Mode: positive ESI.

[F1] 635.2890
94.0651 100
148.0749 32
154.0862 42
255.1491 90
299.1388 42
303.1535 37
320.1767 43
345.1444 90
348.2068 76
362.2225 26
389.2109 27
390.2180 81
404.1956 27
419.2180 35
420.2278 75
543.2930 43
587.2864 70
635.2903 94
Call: Neutral losses: CH4S to 587.2864. By mass alone: 154.0862 C8H12NO2+, 94.0651 C6H8N+. Retention time: 5.2 min.

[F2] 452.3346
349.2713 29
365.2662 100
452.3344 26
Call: Candidate ion formulas, none certain: C24H47NNaO5+ (score 0.13, explains 100%). Retention time: 6.0 min.

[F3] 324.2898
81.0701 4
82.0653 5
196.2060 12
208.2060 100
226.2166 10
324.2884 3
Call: Tentatively the lipid Cer 20:1;O2 (C20H39NO3, [M+H-H2O]+). Retention time: 6.5 min.
Peak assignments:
- m/z 324.2884 C20H38NO2+ (precursor)
- m/z 226.2166 C14H28NO+ loss of C6H10O
- m/z 208.2060 C14H26N+ loss of C6H12O2
- m/z 196.2060 C13H26N+ loss of C7H12O2
- m/z 82.0653 C5H8N+

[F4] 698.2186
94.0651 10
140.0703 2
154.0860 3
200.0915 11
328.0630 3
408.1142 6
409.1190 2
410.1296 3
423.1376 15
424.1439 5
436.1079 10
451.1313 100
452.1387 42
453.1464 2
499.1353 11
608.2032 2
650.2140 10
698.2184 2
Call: Neutral losses: CH4S to 650.2140. By mass alone: 94.0651 C6H8N+. Retention time: 5.8 min.

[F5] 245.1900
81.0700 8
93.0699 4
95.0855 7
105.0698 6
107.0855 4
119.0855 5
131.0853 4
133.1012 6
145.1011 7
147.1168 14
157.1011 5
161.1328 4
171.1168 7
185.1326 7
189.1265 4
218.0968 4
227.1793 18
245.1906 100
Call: Neutral losses: H2O to 227.1793, C4H8 to 189.1265. By mass alone: 171.1168 C13H15+, 161.1328 C12H17+, 157.1011 C12H13+, 147.1168 C11H15+, 145.1011 C11H13+, 133.1012 C10H13+, 131.0853 C10H11+, 119.0855 C9H11+, 107.0855 C8H11+, 105.0698 C8H9+, 95.0855 C7H11+, 93.0699 C7H9+, 81.0700 C6H9+. Retention time: 5.1 min.

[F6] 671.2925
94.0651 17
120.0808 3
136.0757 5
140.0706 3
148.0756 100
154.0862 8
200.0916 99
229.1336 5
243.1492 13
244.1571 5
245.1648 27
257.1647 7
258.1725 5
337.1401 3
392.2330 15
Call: Candidate ion formulas, none certain: C33H43N4O11+ (score 0.12, explains 98%). By mass alone: 154.0862 C8H12NO2+, 94.0651 C6H8N+. Retention time: 4.9 min.

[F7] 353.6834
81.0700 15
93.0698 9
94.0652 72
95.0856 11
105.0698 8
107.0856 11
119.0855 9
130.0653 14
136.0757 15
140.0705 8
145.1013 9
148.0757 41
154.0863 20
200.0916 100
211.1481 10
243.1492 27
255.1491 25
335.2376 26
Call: By mass alone: 145.1013 C11H13+, 140.0705 C7H10NO2+, 136.0757 C8H10NO+, 130.0653 C9H8N+, 119.0855 C9H11+, 107.0856 C8H11+, 105.0698 C8H9+, 95.0856 C7H11+, 94.0652 C6H8N+, 93.0698 C7H9+, 81.0700 C6H9+. Retention time: 5.2 min.

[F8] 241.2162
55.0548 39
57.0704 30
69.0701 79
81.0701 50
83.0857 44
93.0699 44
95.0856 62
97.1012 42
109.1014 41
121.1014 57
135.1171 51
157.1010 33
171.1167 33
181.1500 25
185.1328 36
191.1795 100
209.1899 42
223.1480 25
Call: C15H29O2+; most likely C15H28O2 as [M+H]+. No structure assigned. Retention time: 6.4 min.
Peak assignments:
- m/z 209.1899 C14H25O+ loss of CH4O
- m/z 191.1795 C14H23+ loss of CH6O2
- m/z 121.1014 C9H13+ loss of C6H16O2
- m/z 109.1014 C8H13+ loss of C7H16O2
- m/z 97.1012 C7H13+ loss of C8H16O2
- m/z 95.0856 C7H11+ loss of C8H18O2
- m/z 93.0699 C7H9+ loss of C8H20O2
- m/z 83.0857 C6H11+ loss of C9H18O2
- m/z 81.0701 C6H9+ loss of C9H20O2
- m/z 69.0701 C5H9+ loss of C10H20O2
- m/z 57.0704 C4H9+ loss of C11H20O2
- m/z 55.0548 C4H7+ loss of C11H22O2

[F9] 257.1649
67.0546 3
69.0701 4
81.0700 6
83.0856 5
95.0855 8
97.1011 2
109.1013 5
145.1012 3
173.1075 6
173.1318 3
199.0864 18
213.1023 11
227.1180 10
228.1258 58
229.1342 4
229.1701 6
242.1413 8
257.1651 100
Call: C16H21N2O+; most likely C16H20N2O as [M+H]+. No structure assigned. Retention time: 6.0 min.
Peak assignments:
- m/z 257.1651 C16H21N2O+ (precursor)
- m/z 242.1413 C15H18N2O+•
- m/z 229.1701 C15H21N2+ loss of CO
- m/z 229.1342 C14H17N2O+ loss of C2H4
- m/z 228.1258 C14H16N2O+•
- m/z 227.1180 C14H15N2O+ loss of C2H6
- m/z 213.1023 C13H13N2O+ loss of C3H8
- m/z 199.0864 C12H11N2O+ loss of C4H10
- m/z 173.1318 C13H17+ loss of C3H4N2O
- m/z 173.1075 C11H13N2+ loss of C5H8O
- m/z 145.1012 C11H13+ loss of C5H8N2O
- m/z 109.1013 C8H13+ loss of C8H8N2O
- m/z 97.1011 C7H13+ loss of C9H8N2O
- m/z 95.0855 C7H11+ loss of C9H10N2O
- m/z 83.0856 C6H11+ loss of C10H10N2O
- m/z 81.0700 C6H9+ loss of C10H12N2O
- m/z 69.0701 C5H9+ loss of C11H12N2O
- m/z 67.0546 C5H7+ loss of C11H14N2O

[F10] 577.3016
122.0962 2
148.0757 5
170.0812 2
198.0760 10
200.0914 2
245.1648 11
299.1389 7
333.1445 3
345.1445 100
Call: Candidate ion formulas, none certain: C32H41N4O6+ (score 0.12, explains 97%). Retention time: 4.9 min.

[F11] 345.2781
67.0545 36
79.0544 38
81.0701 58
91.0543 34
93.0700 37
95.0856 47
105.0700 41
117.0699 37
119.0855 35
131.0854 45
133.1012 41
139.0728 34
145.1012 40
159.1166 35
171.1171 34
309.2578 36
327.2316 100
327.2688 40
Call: Tentative composition C23H37O2+. Retention time: 6.0 min.
Peak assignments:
- m/z 327.2688 C23H35O+ loss of H2O
- m/z 309.2578 C23H33+ loss of 2 H2O
- m/z 171.1171 C13H15+ loss of C10H22O2
- m/z 159.1166 C12H15+ loss of C11H22O2
- m/z 145.1012 C11H13+
- m/z 133.1012 C10H13+
- m/z 131.0854 C10H11+
- m/z 119.0855 C9H11+
- m/z 117.0699 C9H9+
- m/z 105.0700 C8H9+
- m/z 95.0856 C7H11+
- m/z 93.0700 C7H9+
- m/z 91.0543 C7H7+
- m/z 81.0701 C6H9+
- m/z 79.0544 C6H7+
- m/z 67.0545 C5H7+

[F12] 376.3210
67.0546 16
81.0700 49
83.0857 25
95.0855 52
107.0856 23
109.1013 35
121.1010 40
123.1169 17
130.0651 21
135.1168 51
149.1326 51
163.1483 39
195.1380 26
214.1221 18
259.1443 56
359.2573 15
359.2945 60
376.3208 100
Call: C24H42NO2+; most likely C24H41NO2 as [M+H]+. No structure assigned. Class: Steroids and steroid derivatives. Retention time: 5.1 min.
Ranked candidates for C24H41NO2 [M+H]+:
- CC(CCC(=O)O)C1CCC2C3CCC4CC(N)CCC4(C)C3CCC12C (in silico) 0.11
- CC(CCC(=O)O)C1C(N)CC2C3CCC4CCCCC4(C)C3CCC21C 0.04
- CC(C(N)CC(=O)O)C1CCC2C3CCC4CCCCC4(C)C3CCC12C 0.03
- CC(CCC(=O)ON)C1CCC2C3CCC4CCCCC4(C)C3CCC12C 0.03
- none of these 0.79
Peak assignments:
- m/z 376.3208 C24H42NO2+ (precursor)
- m/z 359.2945 C24H39O2+ loss of NH3
- m/z 195.1380 C12H19O2+ loss of C12H23N
- m/z 163.1483 C12H19+
- m/z 149.1326 C11H17+
- m/z 135.1168 C10H15+
- m/z 130.0651 C9H8N+
- m/z 123.1169 C9H15+
- m/z 121.1010 C9H13+
- m/z 109.1013 C8H13+
- m/z 107.0856 C8H11+
- m/z 95.0855 C7H11+
- m/z 83.0857 C6H11+
- m/z 81.0700 C6H9+
- m/z 67.0546 C5H7+

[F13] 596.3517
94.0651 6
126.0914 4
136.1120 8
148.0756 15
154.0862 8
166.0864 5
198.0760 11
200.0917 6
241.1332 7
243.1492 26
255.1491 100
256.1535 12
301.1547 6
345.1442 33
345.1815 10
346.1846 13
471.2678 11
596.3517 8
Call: By mass alone: 154.0862 C8H12NO2+, 136.1120 C9H14N+, 94.0651 C6H8N+. Retention time: 4.9 min.

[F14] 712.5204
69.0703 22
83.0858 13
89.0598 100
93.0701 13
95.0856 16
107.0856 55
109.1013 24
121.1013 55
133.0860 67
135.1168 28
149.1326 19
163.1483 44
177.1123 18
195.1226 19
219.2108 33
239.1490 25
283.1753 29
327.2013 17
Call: C36H74NO12+; most likely C36H70O12 as [M+NH4]+. No structure assigned. Retention time: 6.2 min.
Peak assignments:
- m/z 327.2013 C14H31O8+
- m/z 283.1753 C12H27O7+
- m/z 239.1490 C10H23O6+
- m/z 219.2108 C16H27+
- m/z 195.1226 C8H19O5+
- m/z 177.1123 C8H17O4+
- m/z 163.1483 C12H19+
- m/z 149.1326 C11H17+
- m/z 135.1168 C10H15+
- m/z 133.0860 C6H13O3+
- m/z 121.1013 C9H13+
- m/z 109.1013 C8H13+
- m/z 107.0856 C8H11+
- m/z 95.0856 C7H11+
- m/z 93.0701 C7H9+
- m/z 89.0598 C4H9O2+
- m/z 83.0858 C6H11+
- m/z 69.0703 C5H9+

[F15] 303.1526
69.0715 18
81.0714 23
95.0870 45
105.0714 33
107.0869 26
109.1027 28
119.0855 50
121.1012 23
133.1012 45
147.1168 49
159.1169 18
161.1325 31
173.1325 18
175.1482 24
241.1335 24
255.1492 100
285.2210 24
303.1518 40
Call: Candidate ion formulas, none certain: C17H23N2OS+ (score 0.17, explains 59%). Neutral losses: CH4S to 255.1492. By mass alone: 173.1325 C13H17+, 161.1325 C12H17+, 159.1169 C12H15+, 147.1168 C11H15+, 133.1012 C10H13+, 121.1012 C9H13+, 119.0855 C9H11+. Retention time: 5.3 min.

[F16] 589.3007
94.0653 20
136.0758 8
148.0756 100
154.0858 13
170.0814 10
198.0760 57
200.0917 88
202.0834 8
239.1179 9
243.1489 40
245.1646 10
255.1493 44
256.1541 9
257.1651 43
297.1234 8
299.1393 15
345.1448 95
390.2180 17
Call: [M+H]+ of C33H40N4O6; a weak lead is C=CC1=C(C)C(=O)NC1Cc1[nH]c(Cc2[nH]c3c(c2C)C(=O)CC3=C2NC(C(=O)O)C(C)C2CCC(=O)O)c(CC)c1C or something close to it. Class: Tetrapyrroles and derivatives. Retention time: 5.3 min.
Ranked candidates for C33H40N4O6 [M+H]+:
- C=CC1=C(C)C(=O)NC1Cc1[nH]c(Cc2[nH]c3c(c2C)C(=O)CC3=C2NC(C(=O)O)C(C)C2CCC(=O)O)c(CC)c1C 0.22
- C=CC1=C(C)C(=O)NC1Cc1[nH]c(Cc2[nH]c3c(c2C)C(=O)CC3=C2NC(CC(=O)O)C(C)C2CC(=O)O)c(CC)c1C 0.04
- none of these 0.74
Peak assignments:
- m/z 390.2180 C24H28N3O2+ loss of C9H13NO4
- m/z 345.1448 C18H21N2O5+
- m/z 299.1393 C17H19N2O3+
- m/z 297.1234 C17H17N2O3+
- m/z 257.1651 C16H21N2O+
- m/z 255.1493 C16H19N2O+
- m/z 245.1646 C15H21N2O+
- m/z 243.1489 C15H19N2O+
- m/z 239.1179 C15H15N2O+
- m/z 200.0917 C9H14NO4+
- m/z 198.0760 C9H12NO4+
- m/z 170.0814 C8H12NO3+
- m/z 154.0858 C8H12NO2+
- m/z 148.0756 C9H10NO+
- m/z 136.0758 C8H10NO+
- m/z 94.0653 C6H8N+

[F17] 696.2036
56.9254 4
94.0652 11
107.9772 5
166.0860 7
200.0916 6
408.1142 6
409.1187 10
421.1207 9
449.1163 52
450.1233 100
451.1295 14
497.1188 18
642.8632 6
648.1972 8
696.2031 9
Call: Candidate ion formulas, none certain: C33H34N3O14+ (score 0.24, explains 87%). By mass alone: 94.0652 C6H8N+. Retention time: 6.0 min.

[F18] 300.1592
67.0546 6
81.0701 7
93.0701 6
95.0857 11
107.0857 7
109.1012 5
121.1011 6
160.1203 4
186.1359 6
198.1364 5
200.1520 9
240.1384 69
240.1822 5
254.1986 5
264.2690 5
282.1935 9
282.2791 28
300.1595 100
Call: Tentative composition C18H22NO3+. Retention time: 6.0 min.
Peak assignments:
- m/z 300.1595 C18H22NO3+ (precursor)
- m/z 240.1384 C16H18NO+ loss of C2H4O2
- m/z 121.1011 C9H13+ loss of C9H9NO3
- m/z 109.1012 C8H13+ loss of C10H9NO3
- m/z 107.0857 C8H11+ loss of C10H11NO3
- m/z 95.0857 C7H11+
- m/z 93.0701 C7H9+
- m/z 81.0701 C6H9+
- m/z 67.0546 C5H7+

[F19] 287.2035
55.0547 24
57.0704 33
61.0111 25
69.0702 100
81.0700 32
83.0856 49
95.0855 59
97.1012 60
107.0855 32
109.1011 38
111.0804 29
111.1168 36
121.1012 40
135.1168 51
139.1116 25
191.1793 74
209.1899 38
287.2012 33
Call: Tentative composition C16H31O2S+. Another ion of the same compound would help confirm this. Retention time: 5.1 min.
Peak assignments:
- m/z 287.2012 C16H31O2S+ (precursor)
- m/z 209.1899 C14H25O+ loss of C2H6OS
- m/z 191.1793 C14H23+ loss of C2H8O2S
- m/z 139.1116 C9H15O+ loss of C7H16OS
- m/z 135.1168 C10H15+ loss of C6H16O2S
- m/z 121.1012 C9H13+ loss of C7H18O2S
- m/z 111.1168 C8H15+ loss of C8H16O2S
- m/z 111.0804 C7H11O+ loss of C9H20OS
- m/z 109.1011 C8H13+ loss of C8H18O2S
- m/z 107.0855 C8H11+ loss of C8H20O2S
- m/z 97.1012 C7H13+ loss of C9H18O2S
- m/z 95.0855 C7H11+ loss of C9H20O2S
- m/z 83.0856 C6H11+
- m/z 81.0700 C6H9+
- m/z 69.0702 C5H9+
- m/z 61.0111 C2H5S+
- m/z 57.0704 C4H9+
- m/z 55.0547 C4H7+

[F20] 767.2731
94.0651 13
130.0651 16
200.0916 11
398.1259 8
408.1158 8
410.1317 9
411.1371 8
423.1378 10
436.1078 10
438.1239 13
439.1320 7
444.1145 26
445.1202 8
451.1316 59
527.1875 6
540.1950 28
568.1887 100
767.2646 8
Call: By mass alone: 130.0651 C9H8N+, 94.0651 C6H8N+. Retention time: 6.2 min.

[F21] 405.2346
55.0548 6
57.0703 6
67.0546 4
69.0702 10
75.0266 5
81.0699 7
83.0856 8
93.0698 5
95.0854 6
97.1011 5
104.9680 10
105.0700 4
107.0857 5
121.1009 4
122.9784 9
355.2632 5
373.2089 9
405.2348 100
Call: Neutral losses: CH4O to 373.2089. By mass alone: 121.1009 C9H13+, 107.0857 C8H11+, 105.0700 C8H9+, 97.1011 C7H13+, 95.0854 C7H11+, 93.0698 C7H9+, 83.0856 C6H11+, 81.0699 C6H9+, 69.0702 C5H9+, 67.0546 C5H7+, 57.0703 C4H9+. Retention time: 6.4 min.

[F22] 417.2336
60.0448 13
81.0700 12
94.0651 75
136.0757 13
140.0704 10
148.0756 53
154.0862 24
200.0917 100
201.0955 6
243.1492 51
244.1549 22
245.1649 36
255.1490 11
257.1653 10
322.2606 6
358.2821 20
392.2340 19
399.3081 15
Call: By mass alone: 154.0862 C8H12NO2+, 140.0704 C7H10NO2+, 136.0757 C8H10NO+, 94.0651 C6H8N+, 81.0700 C6H9+, 60.0448 C2H6NO+. Retention time: 5.3 min.

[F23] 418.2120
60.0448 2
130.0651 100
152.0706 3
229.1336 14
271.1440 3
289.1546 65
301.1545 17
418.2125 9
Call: C25H28N3O3+; most likely C25H27N3O3 as [M+H]+. No structure assigned. Retention time: 5.2 min.
Peak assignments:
- m/z 418.2125 C25H28N3O3+ (precursor)
- m/z 301.1545 C17H21N2O3+ loss of C8H7N
- m/z 289.1546 C16H21N2O3+ loss of C9H7N
- m/z 229.1336 C14H17N2O+ loss of C11H11NO2
- m/z 130.0651 C9H8N+

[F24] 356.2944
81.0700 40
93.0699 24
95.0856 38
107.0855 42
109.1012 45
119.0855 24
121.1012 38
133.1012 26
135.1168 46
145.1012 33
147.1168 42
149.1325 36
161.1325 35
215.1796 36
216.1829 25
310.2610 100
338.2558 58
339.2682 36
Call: Tentative composition C24H38NO+. Retention time: 5.3 min.
Ranked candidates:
- CC(CCC(N)=O)C1CCC2C3CCC4CC(O)CCC4(C)C3CC(O)C12C as [M+H-2H2O]+ 0.39
- CC(CCC(N)=O)C1CCC2C3CC=C4CC(O)CCC4(C)C3CCC12C as [M+H-H2O]+ 0.03
- none of these 0.58
Peak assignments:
- m/z 339.2682 C24H35O+ loss of NH3
- m/z 215.1796 C16H23+ loss of C8H15NO
- m/z 161.1325 C12H17+ loss of C12H21NO
- m/z 149.1325 C11H17+
- m/z 147.1168 C11H15+
- m/z 145.1012 C11H13+
- m/z 135.1168 C10H15+
- m/z 133.1012 C10H13+
- m/z 121.1012 C9H13+
- m/z 119.0855 C9H11+
- m/z 109.1012 C8H13+
- m/z 107.0855 C8H11+
- m/z 95.0856 C7H11+
- m/z 93.0699 C7H9+
- m/z 81.0700 C6H9+

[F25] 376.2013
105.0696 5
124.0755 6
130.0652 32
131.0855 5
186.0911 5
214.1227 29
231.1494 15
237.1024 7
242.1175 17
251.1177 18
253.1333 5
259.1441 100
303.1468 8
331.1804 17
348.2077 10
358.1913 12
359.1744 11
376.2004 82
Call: C23H26N3O2+; most likely C23H25N3O2 as [M+H]+. No structure assigned. Class: Indoles and derivatives. Retention time: 4.9 min.
Peak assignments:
- m/z 376.2004 C23H26N3O2+ (precursor)
- m/z 359.1744 C23H23N2O2+ loss of NH3
- m/z 358.1913 C23H24N3O+ loss of H2O
- m/z 348.2077 C22H26N3O+ loss of CO
- m/z 331.1804 C22H23N2O+ loss of CH3NO
- m/z 259.1441 C15H19N2O2+ loss of C8H7N
- m/z 253.1333 C16H17N2O+ loss of C7H9NO
- m/z 251.1177 C16H15N2O+ loss of C7H11NO
- m/z 242.1175 C15H16NO2+ loss of C8H10N2
- m/z 237.1024 C15H13N2O+ loss of C8H13NO
- m/z 231.1494 C14H19N2O+ loss of C9H7NO
- m/z 214.1227 C14H16NO+ loss of C9H10N2O
- m/z 186.0911 C12H12NO+ loss of C11H14N2O
- m/z 131.0855 C10H11+
- m/z 130.0652 C9H8N+
- m/z 124.0755 C7H10NO+
- m/z 105.0696 C8H9+

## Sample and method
Source given for the study: environmental samples
Mass spectrometer: Q Exactive
Method: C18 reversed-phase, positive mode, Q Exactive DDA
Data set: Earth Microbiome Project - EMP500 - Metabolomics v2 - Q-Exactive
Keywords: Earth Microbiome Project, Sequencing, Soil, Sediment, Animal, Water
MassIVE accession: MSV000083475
